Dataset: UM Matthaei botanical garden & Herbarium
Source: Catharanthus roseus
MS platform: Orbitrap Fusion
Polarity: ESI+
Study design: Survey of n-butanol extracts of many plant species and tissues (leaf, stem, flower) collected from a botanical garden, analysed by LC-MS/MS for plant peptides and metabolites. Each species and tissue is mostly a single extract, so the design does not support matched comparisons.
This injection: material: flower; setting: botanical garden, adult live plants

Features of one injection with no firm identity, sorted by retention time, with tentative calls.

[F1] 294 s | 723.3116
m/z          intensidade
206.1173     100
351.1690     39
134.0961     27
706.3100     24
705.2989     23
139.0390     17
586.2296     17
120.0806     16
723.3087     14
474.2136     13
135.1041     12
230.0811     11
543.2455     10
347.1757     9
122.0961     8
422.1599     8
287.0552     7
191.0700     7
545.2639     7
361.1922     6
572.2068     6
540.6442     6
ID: Losses from the precursor: H2O to 705.2989, C6H12O6 to 543.2455. By mass alone: 139.0390 C7H7O3+, 134.0961 C9H12N+, 122.0961 C8H12N+, 120.0806 C8H10N+. Candidate ion formulas, none certain: C38H47N2O12+ (score 0.34, explains 97%). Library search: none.

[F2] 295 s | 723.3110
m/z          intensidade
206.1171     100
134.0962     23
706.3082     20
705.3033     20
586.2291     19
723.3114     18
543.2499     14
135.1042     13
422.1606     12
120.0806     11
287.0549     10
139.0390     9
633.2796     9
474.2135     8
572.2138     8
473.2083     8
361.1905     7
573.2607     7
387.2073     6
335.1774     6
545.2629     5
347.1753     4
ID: Losses from the precursor: C6H12O6 to 543.2499. By mass alone: 139.0390 C7H7O3+, 134.0962 C9H12N+, 120.0806 C8H10N+. Candidate ion formulas, none certain: C38H47N2O12+ (score 0.19, explains 97%). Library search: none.

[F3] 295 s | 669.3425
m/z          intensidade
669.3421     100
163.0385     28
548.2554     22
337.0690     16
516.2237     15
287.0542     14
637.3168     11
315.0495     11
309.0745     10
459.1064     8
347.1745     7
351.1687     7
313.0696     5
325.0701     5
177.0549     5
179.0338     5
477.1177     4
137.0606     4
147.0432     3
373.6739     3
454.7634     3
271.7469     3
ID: Best ion formula, uncertain: C42H45N4O4+. A better scan would help confirm this. Estimated probability 0.72.
Candidates for C42H44N4O4 [M+H]+, with the chance of each: 0.10 CCC12C=CCN3CCC4(C(=C(C(=O)OC)C1)Nc1ccc(C5CC67c8ccccc8NC68C=CC6(C=CCN5C67)CC8C(=O)OC)cc14)C32 (in silico); 0.90 something else
Assigned peaks: 669.3421 C42H45N4O4+ (precursor); 637.3168 C41H41N4O3+ (CH4O lost); 459.1064 C27H15N4O4+; 351.1687 C21H23N2O3+; 347.1745 C22H23N2O2+; 309.0745 C16H11N3O4+•; 179.0338 C9H7O4+; 177.0549 C10H9O3+; 163.0385 C9H7O3+; 147.0432 C9H7O2+; 137.0606 C8H9O2+

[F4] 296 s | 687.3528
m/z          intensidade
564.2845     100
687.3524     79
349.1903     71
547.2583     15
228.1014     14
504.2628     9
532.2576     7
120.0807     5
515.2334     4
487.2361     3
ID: [M+H]+ of C42H46N4O5; a weak lead is CCC12CC(C(=O)OC)=C3Nc4ccccc4C34CCN(C(c3ccc5c(c3)C36CCN7CC=CC8(CCC3(N5)C(C(=O)OC)C8)C76)C3OC31)C42 or something close to it. Estimated probability 0.51.
Assigned peaks: 687.3524 C42H47N4O5+ (precursor); 564.2845 C35H38N3O4+; 547.2583 C35H35N2O4+; 532.2576 C34H34N3O3+; 504.2628 C33H34N3O2+; 349.1903 C22H25N2O2+; 228.1014 C14H14NO2+; 120.0807 C8H10N+

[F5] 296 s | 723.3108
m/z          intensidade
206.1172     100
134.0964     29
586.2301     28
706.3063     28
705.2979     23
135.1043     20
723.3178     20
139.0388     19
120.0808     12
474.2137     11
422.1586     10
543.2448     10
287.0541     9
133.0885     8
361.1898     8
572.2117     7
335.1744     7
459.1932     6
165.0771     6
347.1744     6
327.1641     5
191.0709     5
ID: Losses from the precursor: H2O to 705.2979. By mass alone: 134.0964 C9H12N+, 120.0808 C8H10N+. Candidate ion formulas, none certain: C38H47N2O12+ (score 0.10, explains 97%). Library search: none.

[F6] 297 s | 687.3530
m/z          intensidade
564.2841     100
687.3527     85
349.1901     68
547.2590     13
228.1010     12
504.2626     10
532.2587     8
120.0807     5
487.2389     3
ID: [M+H]+ of C42H46N4O5; a weak lead is CCC12CC(C(=O)OC)=C3Nc4ccccc4C34CCN(C(c3ccc5c(c3)C36CCN7CC=CC8(CCC3(N5)C(C(=O)OC)C8)C76)C3OC31)C42 or something close to it. Estimated probability 0.51.
Assigned peaks: 687.3527 C42H47N4O5+ (precursor); 564.2841 C35H38N3O4+; 547.2590 C35H35N2O4+; 532.2587 C34H34N3O3+; 504.2626 C33H34N3O2+; 349.1901 C22H25N2O2+; 228.1010 C14H14NO2+; 120.0807 C8H10N+

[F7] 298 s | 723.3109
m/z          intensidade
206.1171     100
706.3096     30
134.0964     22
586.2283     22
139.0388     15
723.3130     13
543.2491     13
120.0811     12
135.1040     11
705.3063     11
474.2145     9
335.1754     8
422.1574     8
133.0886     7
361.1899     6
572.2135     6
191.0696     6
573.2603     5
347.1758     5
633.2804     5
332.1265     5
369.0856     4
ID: Losses from the precursor: C6H12O6 to 543.2491. By mass alone: 134.0964 C9H12N+, 120.0811 C8H10N+. No confident formula. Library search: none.

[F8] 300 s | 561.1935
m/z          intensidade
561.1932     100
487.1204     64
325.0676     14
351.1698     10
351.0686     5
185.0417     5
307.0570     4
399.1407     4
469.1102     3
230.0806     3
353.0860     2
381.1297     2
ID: Best ion formula, uncertain: C28H33O12+. A better scan would help confirm this.

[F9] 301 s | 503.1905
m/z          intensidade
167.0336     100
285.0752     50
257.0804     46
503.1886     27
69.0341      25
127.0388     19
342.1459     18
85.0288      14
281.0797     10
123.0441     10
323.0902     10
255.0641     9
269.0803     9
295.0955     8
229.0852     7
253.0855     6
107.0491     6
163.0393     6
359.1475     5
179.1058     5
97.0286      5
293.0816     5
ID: Best ion formula, uncertain: C26H31O10+. Estimated probability 0.82.
Assigned peaks: 503.1886 C26H31O10+ (precursor); 359.1475 C20H23O6+; 342.1459 C20H22O5+•; 323.0902 C19H15O5+; 295.0955 C18H15O4+; 293.0816 C18H13O4+; 285.0752 C16H13O5+; 281.0797 C17H13O4+; 269.0803 C16H13O4+; 257.0804 C15H13O4+; 255.0641 C15H11O4+; 253.0855 C16H13O3+; 229.0852 C14H13O3+; 179.1058 C11H15O2+; 167.0336 C8H7O4+; 163.0393 C9H7O3+; 127.0388 C6H7O3+; 123.0441 C7H7O2+; 107.0491 C7H7O+; 97.0286 C5H5O2+; 85.0288 C4H5O2+; 69.0341 C4H5O+

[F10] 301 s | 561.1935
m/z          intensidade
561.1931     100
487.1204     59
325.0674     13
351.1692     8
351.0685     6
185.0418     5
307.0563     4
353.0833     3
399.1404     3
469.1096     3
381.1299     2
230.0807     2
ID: Best ion formula, uncertain: C28H33O12+. A better scan would help confirm this.

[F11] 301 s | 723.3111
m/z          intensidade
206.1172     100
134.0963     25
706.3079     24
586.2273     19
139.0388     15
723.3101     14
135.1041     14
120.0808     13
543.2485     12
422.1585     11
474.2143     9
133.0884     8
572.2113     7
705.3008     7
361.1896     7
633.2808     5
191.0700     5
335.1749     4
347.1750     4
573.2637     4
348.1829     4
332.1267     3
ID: Losses from the precursor: C6H12O6 to 543.2485. By mass alone: 134.0963 C9H12N+, 120.0808 C8H10N+. Candidate ion formulas, none certain: C38H47N2O12+ (score 0.17, explains 100%). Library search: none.

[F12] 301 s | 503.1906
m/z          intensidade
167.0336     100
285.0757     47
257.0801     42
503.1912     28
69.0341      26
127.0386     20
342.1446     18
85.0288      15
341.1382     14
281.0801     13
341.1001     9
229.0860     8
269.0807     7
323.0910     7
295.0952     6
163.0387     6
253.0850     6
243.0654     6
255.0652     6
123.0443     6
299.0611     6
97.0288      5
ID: Best ion formula, uncertain: C26H31O10+. Estimated probability 0.82.
Assigned peaks: 503.1912 C26H31O10+ (precursor); 342.1446 C20H22O5+•; 341.1382 C20H21O5+; 341.1001 C19H17O6+; 323.0910 C19H15O5+; 295.0952 C18H15O4+; 285.0757 C16H13O5+; 281.0801 C17H13O4+; 269.0807 C16H13O4+; 257.0801 C15H13O4+; 255.0652 C15H11O4+; 253.0850 C16H13O3+; 243.0654 C14H11O4+; 229.0860 C14H13O3+; 167.0336 C8H7O4+; 163.0387 C9H7O3+; 127.0386 C6H7O3+; 123.0443 C7H7O2+; 97.0288 C5H5O2+; 85.0288 C4H5O2+; 69.0341 C4H5O+

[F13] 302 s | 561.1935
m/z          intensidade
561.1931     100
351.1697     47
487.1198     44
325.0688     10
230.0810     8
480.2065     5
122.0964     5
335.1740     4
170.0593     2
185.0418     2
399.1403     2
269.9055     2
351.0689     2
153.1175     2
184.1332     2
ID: Best ion formula, uncertain: C26H34NaO12+. A better scan would help confirm this.

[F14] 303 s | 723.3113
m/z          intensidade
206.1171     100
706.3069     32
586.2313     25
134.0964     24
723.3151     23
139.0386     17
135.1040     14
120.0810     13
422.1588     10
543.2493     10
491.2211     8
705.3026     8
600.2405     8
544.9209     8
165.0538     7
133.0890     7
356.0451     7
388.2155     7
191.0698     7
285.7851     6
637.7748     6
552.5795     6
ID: By mass alone: 134.0964 C9H12N+, 120.0810 C8H10N+. Candidate ion formulas, none certain: C38H47N2O12+ (score 0.17, explains 90%). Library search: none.

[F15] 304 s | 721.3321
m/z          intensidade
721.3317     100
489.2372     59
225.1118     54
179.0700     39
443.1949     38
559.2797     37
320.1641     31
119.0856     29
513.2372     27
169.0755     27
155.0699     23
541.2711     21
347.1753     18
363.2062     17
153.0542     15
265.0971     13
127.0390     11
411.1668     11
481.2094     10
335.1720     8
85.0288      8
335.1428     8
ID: Losses from the precursor: C6H10O5 to 559.2797, C6H12O6 to 541.2711. By mass alone: 127.0390 C6H7O3+, 119.0856 C9H11+, 85.0288 C4H5O2+. No confident formula. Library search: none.

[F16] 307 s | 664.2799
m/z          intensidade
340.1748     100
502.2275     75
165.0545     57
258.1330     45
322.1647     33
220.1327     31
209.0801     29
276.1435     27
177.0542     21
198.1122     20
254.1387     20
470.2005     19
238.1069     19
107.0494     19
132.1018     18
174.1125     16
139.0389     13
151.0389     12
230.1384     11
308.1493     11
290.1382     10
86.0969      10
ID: Losses from the precursor: C6H10O5 to 502.2275, C12H20O10 to 340.1748. Candidate ion formulas, none certain: C29H46NO16+ (score 0.85, explains 100%). Assuming C29H46NO16+: fragments: 502.2275 C23H36NO11+, 470.2005 C22H32NO10+, 340.1748 C17H26NO6+, 322.1647 C17H24NO5+, 308.1493 C16H22NO5+, 290.1382 C16H20NO4+, 276.1435 C12H22NO6+, 258.1330 C12H20NO5+, 254.1387 C13H20NO4+, 238.1069 C12H16NO4+, 230.1384 C11H20NO4+, 220.1327 C13H18NO2+, 209.0801 C11H13O4+, 198.1122 C10H16NO3+, 177.0542 C10H9O3+, 174.1125 C8H16NO3+, 165.0545 C9H9O3+, 151.0389 C8H7O3+, 139.0389 C7H7O3+, 107.0494 C7H7O+. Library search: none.

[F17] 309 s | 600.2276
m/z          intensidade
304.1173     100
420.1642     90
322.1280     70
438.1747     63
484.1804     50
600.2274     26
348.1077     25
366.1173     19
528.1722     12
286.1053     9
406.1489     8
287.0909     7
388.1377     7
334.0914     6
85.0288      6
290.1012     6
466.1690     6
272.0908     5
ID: C27H38NO14+; most likely C27H37NO14 as [M+H]+. No structure assigned. Estimated probability 0.75.
Assigned peaks: 600.2274 C27H38NO14+ (precursor); 528.1722 C23H30NO13+ (C4H8O lost); 484.1804 C22H30NO11+; 466.1690 C22H28NO10+; 438.1747 C21H28NO9+; 420.1642 C21H26NO8+; 406.1489 C20H24NO8+; 388.1377 C20H22NO7+; 366.1173 C17H20NO8+; 348.1077 C17H18NO7+; 334.0914 C16H16NO7+; 322.1280 C16H20NO6+; 304.1173 C16H18NO5+; 290.1012 C15H16NO5+; 287.0909 C16H15O5+; 272.0908 C15H14NO4+; 85.0288 C4H5O2+

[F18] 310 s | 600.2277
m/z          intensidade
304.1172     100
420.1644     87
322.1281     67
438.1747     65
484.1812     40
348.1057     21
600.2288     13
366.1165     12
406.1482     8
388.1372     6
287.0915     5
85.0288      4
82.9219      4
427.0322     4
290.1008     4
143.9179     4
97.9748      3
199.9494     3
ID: C27H38NO14+; most likely C27H37NO14 as [M+H]+. No structure assigned. Estimated probability 0.75.
Assigned peaks: 600.2288 C27H38NO14+ (precursor); 484.1812 C22H30NO11+; 438.1747 C21H28NO9+; 420.1644 C21H26NO8+; 406.1482 C20H24NO8+; 388.1372 C20H22NO7+; 366.1165 C17H20NO8+; 322.1281 C16H20NO6+; 304.1172 C16H18NO5+; 287.0915 C16H15O5+; 85.0288 C4H5O2+

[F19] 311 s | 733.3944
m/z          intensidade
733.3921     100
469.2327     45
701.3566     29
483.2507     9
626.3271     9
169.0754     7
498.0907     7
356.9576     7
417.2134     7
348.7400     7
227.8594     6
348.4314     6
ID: C44H53N4O6+; most likely C44H52N4O6 as [M+H]+. No structure assigned. A better scan would help confirm this. Estimated probability 0.83.
Assigned peaks: 733.3921 C44H53N4O6+ (precursor); 626.3271 C42H44NO4+; 469.2327 C26H33N2O6+; 417.2134 C21H29N4O5+; 169.0754 C11H9N2+

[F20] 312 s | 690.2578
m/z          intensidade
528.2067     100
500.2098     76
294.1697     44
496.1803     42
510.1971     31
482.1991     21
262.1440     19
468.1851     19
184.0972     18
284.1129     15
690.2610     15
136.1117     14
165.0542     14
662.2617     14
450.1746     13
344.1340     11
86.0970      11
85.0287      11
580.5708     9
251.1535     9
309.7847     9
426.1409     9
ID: Losses from the precursor: CO to 662.2617, C6H10O5 to 528.2067. By mass alone: 136.1117 C9H14N+, 86.0970 C5H12N+, 85.0287 C4H5O2+. Candidate ion formulas, none certain: C34H44NO12S+ (score 0.40, explains 93%); C30H44NO17+ (score 0.12, explains 90%). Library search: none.

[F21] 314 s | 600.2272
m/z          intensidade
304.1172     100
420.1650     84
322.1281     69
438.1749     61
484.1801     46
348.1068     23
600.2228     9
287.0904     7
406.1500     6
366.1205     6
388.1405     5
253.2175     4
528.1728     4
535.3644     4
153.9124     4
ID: C27H38NO14+; most likely C27H37NO14 as [M+H]+. No structure assigned. Estimated probability 0.75.
Assigned peaks: 600.2228 C27H38NO14+ (precursor); 528.1728 C23H30NO13+ (C4H8O lost); 484.1801 C22H30NO11+; 438.1749 C21H28NO9+; 420.1650 C21H26NO8+; 406.1500 C20H24NO8+; 388.1405 C20H22NO7+; 348.1068 C17H18NO7+; 322.1281 C16H20NO6+; 304.1172 C16H18NO5+; 287.0904 C16H15O5+

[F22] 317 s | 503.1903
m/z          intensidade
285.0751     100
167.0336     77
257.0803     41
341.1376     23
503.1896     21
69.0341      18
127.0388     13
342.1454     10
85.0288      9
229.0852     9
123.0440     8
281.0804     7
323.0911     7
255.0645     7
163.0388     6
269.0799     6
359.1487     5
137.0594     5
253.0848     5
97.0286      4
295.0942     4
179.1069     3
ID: Best ion formula, uncertain: C26H31O10+. Estimated probability 0.82.
Assigned peaks: 503.1896 C26H31O10+ (precursor); 359.1487 C20H23O6+; 342.1454 C20H22O5+•; 341.1376 C20H21O5+; 323.0911 C19H15O5+; 285.0751 C16H13O5+; 281.0804 C17H13O4+; 269.0799 C16H13O4+; 257.0803 C15H13O4+; 255.0645 C15H11O4+; 253.0848 C16H13O3+; 229.0852 C14H13O3+; 167.0336 C8H7O4+; 163.0388 C9H7O3+; 137.0594 C8H9O2+; 127.0388 C6H7O3+; 123.0440 C7H7O2+; 97.0286 C5H5O2+; 85.0288 C4H5O2+; 69.0341 C4H5O+
